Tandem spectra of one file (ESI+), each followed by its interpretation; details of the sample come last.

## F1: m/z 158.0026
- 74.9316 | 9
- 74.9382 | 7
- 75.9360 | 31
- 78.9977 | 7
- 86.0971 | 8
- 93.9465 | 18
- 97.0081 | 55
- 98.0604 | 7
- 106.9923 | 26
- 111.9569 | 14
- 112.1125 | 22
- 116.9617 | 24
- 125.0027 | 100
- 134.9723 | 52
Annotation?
No annotation. Retention 15.9 min.

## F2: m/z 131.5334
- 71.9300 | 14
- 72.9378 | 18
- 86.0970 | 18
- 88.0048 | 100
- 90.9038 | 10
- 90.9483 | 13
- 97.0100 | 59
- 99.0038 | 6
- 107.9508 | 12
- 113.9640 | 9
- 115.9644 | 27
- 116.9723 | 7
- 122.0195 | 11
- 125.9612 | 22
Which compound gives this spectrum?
Reads as inorganic or metal-containing ion. A better scan would help confirm this. Estimated probability 0.78. Retention 15.9 min.

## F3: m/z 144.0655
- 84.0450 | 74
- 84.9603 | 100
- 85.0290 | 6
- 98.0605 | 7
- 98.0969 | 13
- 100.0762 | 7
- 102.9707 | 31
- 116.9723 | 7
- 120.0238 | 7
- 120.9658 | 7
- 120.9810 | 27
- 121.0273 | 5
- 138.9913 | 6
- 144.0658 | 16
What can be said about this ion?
Precursor loses C2H4O2 to 84.0450. Composition C6H10NO3+; not identified further. Another ion of the same compound would help confirm this. Some main peaks are unassigned, so the spectrum may be mixed. Retention 15.9 min.

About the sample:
Study organism: Streptomyces
Acquired on: Q Exactive
Extract: methanol
Title: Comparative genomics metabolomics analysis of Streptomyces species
